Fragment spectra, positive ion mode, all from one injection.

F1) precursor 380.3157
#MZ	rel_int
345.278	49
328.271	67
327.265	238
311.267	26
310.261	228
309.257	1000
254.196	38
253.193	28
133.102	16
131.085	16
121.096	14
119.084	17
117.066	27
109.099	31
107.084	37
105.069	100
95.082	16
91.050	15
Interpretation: Likely formula C23H38O3 ([M+NH4]+, ion C23H42NO3+). (p = 0.74). Eluted at 1355 s.
Candidates for C23H38O3 [M+NH4]+, with the chance of each: 24-Nor-5beta-chol-22-ene-3alpha,7alpha,12alpha-triol, C=CC(C)C1CCC2C3C(O)CC4CC(O)CCC4(C)C3CC(O)C12C, p=29% | CC(CCC=O)C1CCC2C1CCC1C2C(O)CC2CC(O)CCC21C, p=5% | CC1CC(C)C23C(O)CC4C(C(O)CC5CC(O)CCC54C)C2CCC13, p=4% | CCCC(C)C1CCC2C3C(O)CC4CC(O)CCC4(C)C3CC3OC312, p=4% | something else, p=58%
Assigned peaks: 105.069 C8H9+ | 309.257 C23H33+ (H9NO3 lost) | 327.265 C23H35O+ (2 H2O + NH3 lost) | 345.278 C23H37O2+ (H2O + NH3 lost)

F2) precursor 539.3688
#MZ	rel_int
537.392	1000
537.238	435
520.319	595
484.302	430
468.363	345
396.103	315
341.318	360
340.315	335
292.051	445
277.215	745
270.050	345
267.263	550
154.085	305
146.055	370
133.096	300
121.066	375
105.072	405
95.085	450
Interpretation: Low-mass fragments fit 133.096 C5H13N2O2+, 95.085 C7H11+. Eluted at 1376 s.

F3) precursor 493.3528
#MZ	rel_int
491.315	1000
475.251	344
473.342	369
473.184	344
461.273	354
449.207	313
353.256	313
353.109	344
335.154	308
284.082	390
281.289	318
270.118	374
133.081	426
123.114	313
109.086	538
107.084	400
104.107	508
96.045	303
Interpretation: Neutral losses: HF to 473.342. Low-mass fragments fit 104.107 C5H14NO+, 96.045 C5H6NO+. Possible markers: 104.107 (choline). Eluted at 1362 s.

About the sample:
Sample origin: Streptomyces
Acquired on: micrOTOF-Q II
Method: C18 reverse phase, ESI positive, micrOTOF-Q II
Medium: A1 liquid medium
Material: bacterial culture extract
Insecticidal activity class: C
Extract: ethyl acetate
Setting: deep sea
Project: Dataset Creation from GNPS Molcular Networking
Keywords: Marine, Bacteria
